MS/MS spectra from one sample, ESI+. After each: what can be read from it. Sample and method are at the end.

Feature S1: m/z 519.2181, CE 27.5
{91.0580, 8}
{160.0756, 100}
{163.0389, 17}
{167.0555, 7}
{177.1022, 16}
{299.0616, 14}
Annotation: Candidate ion formulas, none certain: C22H35N2O12+ (82% of fragment height). Under C22H35N2O12+: main product ions: 299.0616 C9H15O11+, 177.1022 C10H13N2O+, 167.0555 C5H11O6+, 163.0389 C9H7O3+, 160.0756 C10H10NO+. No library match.

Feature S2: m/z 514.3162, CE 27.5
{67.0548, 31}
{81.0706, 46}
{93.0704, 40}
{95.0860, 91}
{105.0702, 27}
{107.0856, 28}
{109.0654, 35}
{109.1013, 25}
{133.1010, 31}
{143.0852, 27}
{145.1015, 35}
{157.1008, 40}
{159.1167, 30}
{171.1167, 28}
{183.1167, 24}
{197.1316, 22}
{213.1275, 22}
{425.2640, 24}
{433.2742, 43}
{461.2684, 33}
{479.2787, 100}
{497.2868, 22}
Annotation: Best ion formula, uncertain: C30H44NO6+. (p = 0.80).
Fragment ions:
- 67.0548 = C5H7+
- 81.0706 = C6H9+
- 93.0704 = C7H9+
- 95.0860 = C7H11+
- 105.0702 = C8H9+
- 107.0856 = C8H11+
- 109.0654 = C7H9O+
- 109.1013 = C8H13+
- 133.1010 = C10H13+
- 143.0852 = C11H11+
- 145.1015 = C11H13+
- 157.1008 = C12H13+
- 159.1167 = C12H15+
- 171.1167 = C13H15+
- 183.1167 = C14H15+
- 197.1316 = C15H17+
- 213.1275 = C15H17O+
- 433.2742 = C29H37O3+ loss of CH7NO3
- 461.2684 = C30H37O4+ loss of 2 H2O + NH3
- 479.2787 = C30H39O5+ loss of H2O + NH3

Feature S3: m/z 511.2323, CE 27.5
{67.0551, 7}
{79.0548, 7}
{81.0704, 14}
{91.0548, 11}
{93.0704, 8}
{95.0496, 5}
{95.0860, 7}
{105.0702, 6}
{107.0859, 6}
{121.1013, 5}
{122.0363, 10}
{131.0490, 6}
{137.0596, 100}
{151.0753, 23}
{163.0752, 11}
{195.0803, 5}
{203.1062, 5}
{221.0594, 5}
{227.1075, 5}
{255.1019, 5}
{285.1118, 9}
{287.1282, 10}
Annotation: Best ion formula, uncertain: C29H35O8+. (p = 0.69).
Fragment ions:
- 67.0551 = C5H7+
- 79.0548 = C6H7+
- 81.0704 = C6H9+
- 91.0548 = C7H7+
- 93.0704 = C7H9+
- 95.0496 = C6H7O+
- 95.0860 = C7H11+
- 105.0702 = C8H9+
- 107.0859 = C8H11+
- 121.1013 = C9H13+
- 131.0490 = C9H7O+
- 137.0596 = C8H9O2+
- 151.0753 = C9H11O2+
- 163.0752 = C10H11O2+
- 195.0803 = C14H11O+
- 203.1062 = C13H15O2+
- 221.0594 = C15H9O2+
- 227.1075 = C15H15O2+
- 255.1019 = C16H15O3+
- 285.1118 = C17H17O4+
- 287.1282 = C17H19O4+

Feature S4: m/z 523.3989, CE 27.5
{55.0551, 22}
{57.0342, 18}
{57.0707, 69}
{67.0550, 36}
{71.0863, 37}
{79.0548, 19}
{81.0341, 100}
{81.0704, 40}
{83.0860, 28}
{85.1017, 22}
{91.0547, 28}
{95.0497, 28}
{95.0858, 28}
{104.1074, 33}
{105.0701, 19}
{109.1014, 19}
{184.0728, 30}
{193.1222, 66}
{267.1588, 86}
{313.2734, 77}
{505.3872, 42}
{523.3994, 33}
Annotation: By mass alone: 109.1014 C8H13+, 105.0701 C8H9+, 104.1074 C5H14NO+, 95.0858 C7H11+, 95.0497 C6H7O+, 91.0547 C7H7+, 85.1017 C6H13+, 83.0860 C6H11+, 81.0704 C6H9+, 81.0341 C5H5O+, 79.0548 C6H7+. No confident formula. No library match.

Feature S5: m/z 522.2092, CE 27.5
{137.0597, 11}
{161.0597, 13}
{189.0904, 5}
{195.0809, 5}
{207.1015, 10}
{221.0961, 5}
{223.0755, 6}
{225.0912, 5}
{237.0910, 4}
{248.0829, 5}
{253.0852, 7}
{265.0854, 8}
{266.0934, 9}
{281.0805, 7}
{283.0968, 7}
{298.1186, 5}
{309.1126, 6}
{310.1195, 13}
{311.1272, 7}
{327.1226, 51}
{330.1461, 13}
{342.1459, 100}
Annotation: Neutral losses: C6H12O6 to 342.1459. Candidate ion formulas, none certain: C22H37NO11P+ (100% of fragment height); C27H33NNaO8+ (100% of fragment height). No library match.

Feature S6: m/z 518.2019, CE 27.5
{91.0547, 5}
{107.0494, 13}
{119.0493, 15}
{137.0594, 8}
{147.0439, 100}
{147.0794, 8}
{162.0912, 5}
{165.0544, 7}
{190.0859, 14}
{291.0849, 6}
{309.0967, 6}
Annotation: Best ion formula, uncertain: C26H32NO10+. (p = 0.75).
Fragment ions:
- 91.0547 = C7H7+
- 107.0494 = C7H7O+
- 119.0493 = C8H7O+
- 137.0594 = C8H9O2+
- 147.0439 = C9H7O2+
- 162.0912 = C10H12NO+
- 165.0544 = C9H9O3+
- 190.0859 = C11H12NO2+
- 309.0967 = C15H17O7+

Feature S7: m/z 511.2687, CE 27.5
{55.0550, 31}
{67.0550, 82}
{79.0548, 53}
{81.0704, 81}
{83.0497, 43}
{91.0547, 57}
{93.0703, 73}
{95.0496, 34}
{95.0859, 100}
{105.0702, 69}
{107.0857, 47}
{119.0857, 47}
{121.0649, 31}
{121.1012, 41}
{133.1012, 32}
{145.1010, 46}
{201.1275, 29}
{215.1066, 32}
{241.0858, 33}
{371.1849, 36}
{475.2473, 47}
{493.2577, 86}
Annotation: Best ion formula, uncertain: C30H39O7+. (p = 0.80).
Fragment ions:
- 55.0550 = C4H7+
- 67.0550 = C5H7+
- 79.0548 = C6H7+
- 81.0704 = C6H9+
- 83.0497 = C5H7O+
- 91.0547 = C7H7+
- 93.0703 = C7H9+
- 95.0496 = C6H7O+
- 95.0859 = C7H11+
- 105.0702 = C8H9+
- 107.0857 = C8H11+
- 119.0857 = C9H11+
- 121.0649 = C8H9O+
- 121.1012 = C9H13+
- 133.1012 = C10H13+
- 145.1010 = C11H13+
- 201.1275 = C14H17O+
- 215.1066 = C14H15O2+
- 241.0858 = C15H13O3+
- 371.1849 = C22H27O5+
- 475.2473 = C30H35O5+ loss of 2 H2O
- 493.2577 = C30H37O6+ loss of H2O

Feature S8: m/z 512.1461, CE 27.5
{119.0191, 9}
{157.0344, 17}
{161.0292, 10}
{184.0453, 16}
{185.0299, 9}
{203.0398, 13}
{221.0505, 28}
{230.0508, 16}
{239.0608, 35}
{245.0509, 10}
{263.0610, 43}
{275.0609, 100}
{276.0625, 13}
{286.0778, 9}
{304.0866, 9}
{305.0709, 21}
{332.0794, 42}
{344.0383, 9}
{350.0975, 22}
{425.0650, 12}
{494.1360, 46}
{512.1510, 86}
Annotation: Neutral losses: H2O to 494.1360. Candidate ion formulas, none certain: C23H27N3NaO7S+ (97% of fragment height). Top candidate: [M+Na]+ of C23H27N3O7S. Under C23H27N3NaO7S+: main product ions: 494.1360 C23H25N3NaO6S+, 305.0709 C16H14N2NaOS+, 184.0453 C4H10NO7+, 157.0344 C3H9O7+. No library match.

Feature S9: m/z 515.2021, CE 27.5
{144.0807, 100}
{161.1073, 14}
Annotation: Candidate ion formulas, none certain: C26H31N2O9+ (95% of fragment height). Under C26H31N2O9+: fragment formulas: 161.1073 C10H13N2+, 144.0807 C10H10N+. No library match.

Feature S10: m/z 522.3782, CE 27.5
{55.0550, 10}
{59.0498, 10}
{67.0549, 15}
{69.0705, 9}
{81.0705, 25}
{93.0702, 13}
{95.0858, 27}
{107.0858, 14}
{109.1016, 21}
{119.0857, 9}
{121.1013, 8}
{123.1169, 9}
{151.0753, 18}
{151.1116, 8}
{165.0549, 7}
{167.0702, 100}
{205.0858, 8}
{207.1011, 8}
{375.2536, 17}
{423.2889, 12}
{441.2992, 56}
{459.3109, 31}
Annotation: Best ion formula, uncertain: C30H52NO6+. (p = 0.87).
Fragment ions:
- 55.0550 = C4H7+
- 59.0498 = C3H7O+
- 67.0549 = C5H7+
- 69.0705 = C5H9+
- 81.0705 = C6H9+
- 93.0702 = C7H9+
- 95.0858 = C7H11+
- 107.0858 = C8H11+
- 109.1016 = C8H13+
- 119.0857 = C9H11+
- 121.1013 = C9H13+
- 123.1169 = C9H15+
- 151.0753 = C9H11O2+
- 151.1116 = C10H15O+
- 165.0549 = C9H9O3+
- 167.0702 = C9H11O3+
- 205.0858 = C12H13O3+
- 207.1011 = C12H15O3+
- 375.2536 = C23H35O4+
- 423.2889 = C28H39O3+ loss of C2H13NO3
- 441.2992 = C28H41O4+ loss of C2H11NO2
- 459.3109 = C28H43O5+ loss of C2H9NO

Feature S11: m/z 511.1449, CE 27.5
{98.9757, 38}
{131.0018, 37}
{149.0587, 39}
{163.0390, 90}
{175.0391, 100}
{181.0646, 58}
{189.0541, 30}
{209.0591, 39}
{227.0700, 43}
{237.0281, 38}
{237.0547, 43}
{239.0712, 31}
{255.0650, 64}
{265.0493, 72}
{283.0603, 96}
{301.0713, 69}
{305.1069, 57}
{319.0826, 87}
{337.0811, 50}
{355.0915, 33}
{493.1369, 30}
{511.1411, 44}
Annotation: Best ion formula, uncertain: C23H27O13+. (p = 0.53).
Fragment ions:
- 149.0587 = C9H9O2+
- 163.0390 = C9H7O3+
- 175.0391 = C10H7O3+
- 181.0646 = C13H9O+
- 189.0541 = C11H9O3+
- 209.0591 = C14H9O2+
- 227.0700 = C14H11O3+
- 237.0547 = C15H9O3+
- 239.0712 = C15H11O3+
- 255.0650 = C15H11O4+
- 265.0493 = C16H9O4+
- 283.0603 = C16H11O5+
- 301.0713 = C16H13O6+
- 511.1411 = C23H27O13+ precursor

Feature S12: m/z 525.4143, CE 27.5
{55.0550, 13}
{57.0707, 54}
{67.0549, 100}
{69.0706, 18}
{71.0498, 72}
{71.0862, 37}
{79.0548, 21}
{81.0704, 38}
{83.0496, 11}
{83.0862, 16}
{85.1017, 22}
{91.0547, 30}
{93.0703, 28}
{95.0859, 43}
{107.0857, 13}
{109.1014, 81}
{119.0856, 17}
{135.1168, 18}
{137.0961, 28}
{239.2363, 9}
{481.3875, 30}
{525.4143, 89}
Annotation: By mass alone: 137.0961 C9H13O+, 135.1168 C10H15+, 119.0856 C9H11+, 109.1014 C8H13+, 107.0857 C8H11+, 95.0859 C7H11+, 93.0703 C7H9+, 91.0547 C7H7+, 85.1017 C6H13+, 83.0496 C5H7O+, 81.0704 C6H9+, 79.0548 C6H7+. No confident formula. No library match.

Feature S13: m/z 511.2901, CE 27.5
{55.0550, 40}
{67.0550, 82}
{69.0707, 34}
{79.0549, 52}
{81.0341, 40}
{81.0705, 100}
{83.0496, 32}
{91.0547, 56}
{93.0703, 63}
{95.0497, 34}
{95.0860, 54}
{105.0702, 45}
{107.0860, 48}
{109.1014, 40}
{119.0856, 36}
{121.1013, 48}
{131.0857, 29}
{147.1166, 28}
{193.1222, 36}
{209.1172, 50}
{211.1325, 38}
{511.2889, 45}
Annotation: Likely formula C27H42O9 ([M+H]+, ion C27H43O9+). (p = 0.74).
Fragment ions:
- 55.0550 = C4H7+
- 67.0550 = C5H7+
- 69.0707 = C5H9+
- 79.0549 = C6H7+
- 81.0341 = C5H5O+
- 81.0705 = C6H9+
- 83.0496 = C5H7O+
- 91.0547 = C7H7+
- 93.0703 = C7H9+
- 95.0497 = C6H7O+
- 95.0860 = C7H11+
- 105.0702 = C8H9+
- 107.0860 = C8H11+
- 109.1014 = C8H13+
- 119.0856 = C9H11+
- 121.1013 = C9H13+
- 131.0857 = C10H11+
- 147.1166 = C11H15+
- 193.1222 = C12H17O2+
- 209.1172 = C12H17O3+
- 211.1325 = C12H19O3+
- 511.2889 = C27H43O9+ precursor

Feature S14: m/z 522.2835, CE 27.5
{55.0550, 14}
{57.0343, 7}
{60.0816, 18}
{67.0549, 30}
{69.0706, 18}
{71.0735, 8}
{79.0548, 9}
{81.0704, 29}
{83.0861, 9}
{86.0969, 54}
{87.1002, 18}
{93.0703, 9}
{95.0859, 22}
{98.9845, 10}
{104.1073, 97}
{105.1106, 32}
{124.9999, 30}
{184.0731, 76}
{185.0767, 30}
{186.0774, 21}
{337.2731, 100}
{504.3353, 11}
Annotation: Tentatively the lipid LPS 18:2 (C24H44NO9P, [M+H]+). (p = 0.52).
Fragment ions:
- 55.0550 = C4H7+
- 57.0343 = C3H5O+
- 60.0816 = C3H10N+
- 67.0549 = C5H7+
- 69.0706 = C5H9+
- 79.0548 = C6H7+
- 81.0704 = C6H9+
- 83.0861 = C6H11+
- 86.0969 = C5H12N+
- 93.0703 = C7H9+
- 95.0859 = C7H11+
- 98.9845 = H4O4P+
- 104.1073 = C5H14NO+
- 124.9999 = C2H6O4P+
- 184.0731 = C5H15NO4P+
- 337.2731 = C21H37O3+

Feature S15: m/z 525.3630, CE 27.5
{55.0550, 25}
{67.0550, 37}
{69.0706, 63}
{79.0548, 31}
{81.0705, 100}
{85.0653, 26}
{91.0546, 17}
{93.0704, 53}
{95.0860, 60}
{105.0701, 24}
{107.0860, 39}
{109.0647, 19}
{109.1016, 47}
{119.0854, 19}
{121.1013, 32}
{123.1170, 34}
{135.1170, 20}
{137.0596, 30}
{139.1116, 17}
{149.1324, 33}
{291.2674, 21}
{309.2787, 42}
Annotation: By mass alone: 149.1324 C11H17+, 139.1116 C9H15O+, 135.1170 C10H15+, 123.1170 C9H15+, 121.1013 C9H13+, 119.0854 C9H11+, 109.1016 C8H13+, 109.0647 C7H9O+, 107.0860 C8H11+, 105.0701 C8H9+, 95.0860 C7H11+, 93.0704 C7H9+, 91.0546 C7H7+, 85.0653 C5H9O+, 81.0705 C6H9+, 79.0548 C6H7+. No confident formula. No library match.

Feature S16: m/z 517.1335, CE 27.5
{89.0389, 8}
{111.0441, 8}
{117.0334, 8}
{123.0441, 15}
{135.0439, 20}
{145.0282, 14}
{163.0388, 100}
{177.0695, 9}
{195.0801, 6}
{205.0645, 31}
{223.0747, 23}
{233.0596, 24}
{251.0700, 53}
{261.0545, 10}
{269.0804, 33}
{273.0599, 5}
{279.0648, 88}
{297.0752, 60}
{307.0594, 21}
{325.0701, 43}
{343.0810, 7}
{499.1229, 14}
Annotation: Tentatively Isochlorogenic acid A, O=C(C=Cc1ccc(O)c(O)c1)OC1CC(O)(C(=O)O)CC(OC(=O)C=Cc2ccc(O)c(O)c2)C1O or a related isomer (C25H24O12, [M+H]+). (p = 0.54).
Fragment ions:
- 89.0389 = C7H5+
- 111.0441 = C6H7O2+
- 117.0334 = C8H5O+
- 123.0441 = C7H7O2+
- 135.0439 = C8H7O2+
- 145.0282 = C9H5O2+
- 163.0388 = C9H7O3+
- 177.0695 = C14H9+
- 195.0801 = C14H11O+
- 205.0645 = C15H9O+
- 223.0747 = C15H11O2+
- 233.0596 = C16H9O2+
- 251.0700 = C16H11O3+
- 261.0545 = C17H9O3+
- 269.0804 = C16H13O4+
- 273.0599 = C11H13O8+
- 279.0648 = C17H11O4+
- 297.0752 = C17H13O5+
- 307.0594 = C18H11O5+
- 325.0701 = C18H13O6+
- 343.0810 = C18H15O7+
- 499.1229 = C25H23O11+ loss of H2O

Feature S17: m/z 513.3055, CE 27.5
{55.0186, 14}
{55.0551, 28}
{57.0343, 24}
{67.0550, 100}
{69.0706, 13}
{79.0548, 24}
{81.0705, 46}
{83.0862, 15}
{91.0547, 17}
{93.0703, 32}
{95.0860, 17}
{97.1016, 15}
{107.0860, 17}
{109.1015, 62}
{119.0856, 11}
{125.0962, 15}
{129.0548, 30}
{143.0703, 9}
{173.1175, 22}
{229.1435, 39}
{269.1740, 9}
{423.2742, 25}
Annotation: Likely formula C27H44O9 ([M+H]+, ion C27H45O9+). (p = 0.81).
Fragment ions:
- 55.0186 = C3H3O+
- 55.0551 = C4H7+
- 57.0343 = C3H5O+
- 67.0550 = C5H7+
- 69.0706 = C5H9+
- 79.0548 = C6H7+
- 81.0705 = C6H9+
- 83.0862 = C6H11+
- 91.0547 = C7H7+
- 93.0703 = C7H9+
- 95.0860 = C7H11+
- 97.1016 = C7H13+
- 107.0860 = C8H11+
- 109.1015 = C8H13+
- 119.0856 = C9H11+
- 125.0962 = C8H13O+
- 129.0548 = C6H9O3+
- 143.0703 = C7H11O3+
- 173.1175 = C9H17O3+
- 229.1435 = C12H21O4+
- 269.1740 = C15H25O4+
- 423.2742 = C24H39O6+ loss of C3H6O3

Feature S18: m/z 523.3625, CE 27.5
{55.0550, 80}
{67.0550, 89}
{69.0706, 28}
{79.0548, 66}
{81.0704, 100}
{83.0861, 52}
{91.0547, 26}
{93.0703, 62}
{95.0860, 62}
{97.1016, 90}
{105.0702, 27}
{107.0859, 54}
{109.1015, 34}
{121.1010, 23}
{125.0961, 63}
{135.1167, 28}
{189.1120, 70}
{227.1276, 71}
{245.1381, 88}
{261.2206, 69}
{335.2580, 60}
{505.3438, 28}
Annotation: Best ion formula, uncertain: C30H51O7+.
Fragment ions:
- 55.0550 = C4H7+
- 67.0550 = C5H7+
- 69.0706 = C5H9+
- 79.0548 = C6H7+
- 81.0704 = C6H9+
- 83.0861 = C6H11+
- 91.0547 = C7H7+
- 93.0703 = C7H9+
- 95.0860 = C7H11+
- 97.1016 = C7H13+
- 105.0702 = C8H9+
- 107.0859 = C8H11+
- 109.1015 = C8H13+
- 121.1010 = C9H13+
- 125.0961 = C8H13O+
- 135.1167 = C10H15+
- 189.1120 = C9H17O4+
- 227.1276 = C12H19O4+
- 245.1381 = C12H21O5+
- 261.2206 = C18H29O+
- 335.2580 = C21H35O3+

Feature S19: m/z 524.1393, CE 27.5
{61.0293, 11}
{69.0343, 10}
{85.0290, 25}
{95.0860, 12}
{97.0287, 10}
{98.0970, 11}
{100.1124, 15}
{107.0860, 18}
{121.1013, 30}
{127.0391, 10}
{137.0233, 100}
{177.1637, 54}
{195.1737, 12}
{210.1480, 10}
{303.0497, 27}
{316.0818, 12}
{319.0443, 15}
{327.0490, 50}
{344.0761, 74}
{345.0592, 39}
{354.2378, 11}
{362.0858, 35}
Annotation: Best ion formula, uncertain: C23H26NO13+. (p = 0.63).
Fragment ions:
- 61.0293 = C2H5O2+
- 69.0343 = C4H5O+
- 85.0290 = C4H5O2+
- 95.0860 = C7H11+
- 97.0287 = C5H5O2+
- 98.0970 = C6H12N+
- 100.1124 = C6H14N+
- 107.0860 = C8H11+
- 121.1013 = C9H13+
- 127.0391 = C6H7O3+
- 137.0233 = C7H5O3+
- 177.1637 = C13H21+
- 210.1480 = C12H20NO2+
- 303.0497 = C15H11O7+
- 316.0818 = C16H14NO6+
- 319.0443 = C15H11O8+
- 327.0490 = C17H11O7+
- 344.0761 = C17H14NO7+
- 362.0858 = C17H16NO8+

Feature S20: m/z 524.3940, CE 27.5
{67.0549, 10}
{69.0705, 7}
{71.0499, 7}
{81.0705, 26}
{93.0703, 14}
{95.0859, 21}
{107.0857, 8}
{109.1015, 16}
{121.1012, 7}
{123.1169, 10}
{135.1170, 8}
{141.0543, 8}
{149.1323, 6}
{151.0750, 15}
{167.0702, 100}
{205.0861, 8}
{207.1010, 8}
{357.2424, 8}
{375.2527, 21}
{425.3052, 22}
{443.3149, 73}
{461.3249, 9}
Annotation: Best ion formula, uncertain: C30H54NO6+. (p = 0.67).
Fragment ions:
- 67.0549 = C5H7+
- 69.0705 = C5H9+
- 71.0499 = C4H7O+
- 81.0705 = C6H9+
- 93.0703 = C7H9+
- 95.0859 = C7H11+
- 107.0857 = C8H11+
- 109.1015 = C8H13+
- 121.1012 = C9H13+
- 123.1169 = C9H15+
- 135.1170 = C10H15+
- 141.0543 = C7H9O3+
- 149.1323 = C11H17+
- 151.0750 = C9H11O2+
- 167.0702 = C9H11O3+
- 205.0861 = C12H13O3+
- 207.1010 = C12H15O3+
- 425.3052 = C28H41O3+ loss of C2H13NO3
- 443.3149 = C28H43O4+ loss of C2H11NO2
- 461.3249 = C28H45O5+ loss of C2H9NO

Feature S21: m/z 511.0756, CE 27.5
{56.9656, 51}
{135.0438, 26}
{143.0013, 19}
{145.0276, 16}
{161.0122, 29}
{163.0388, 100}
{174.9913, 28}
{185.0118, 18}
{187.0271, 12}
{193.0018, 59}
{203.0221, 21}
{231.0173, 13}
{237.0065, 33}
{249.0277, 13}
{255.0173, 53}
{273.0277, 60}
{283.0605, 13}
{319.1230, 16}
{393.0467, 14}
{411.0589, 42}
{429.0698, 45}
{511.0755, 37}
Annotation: No confident formula. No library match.

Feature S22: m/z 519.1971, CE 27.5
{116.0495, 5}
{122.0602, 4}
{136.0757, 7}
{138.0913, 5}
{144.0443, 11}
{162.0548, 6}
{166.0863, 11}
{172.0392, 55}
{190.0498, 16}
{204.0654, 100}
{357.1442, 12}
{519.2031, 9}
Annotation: Neutral losses: C6H10O5 to 357.1442. Candidate ion formulas, none certain: C25H31N2O10+ (94% of fragment height). Under C25H31N2O10+: fragments: 357.1442 C19H21N2O5+, 204.0654 C11H10NO3+, 190.0498 C10H8NO3+, 172.0392 C10H6NO2+, 166.0863 C9H12NO2+, 162.0548 C9H8NO2+, 144.0443 C9H6NO+, 138.0913 C8H12NO+, 136.0757 C8H10NO+, 122.0602 C7H8NO+, 116.0495 C8H6N+. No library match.

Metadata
Source given for the study: Kadsura longipedunculata
Acquired on: Q Exactive
Project: Reference metabolome of Kadsura longipedunculata, several tissues, redundant spectra removed
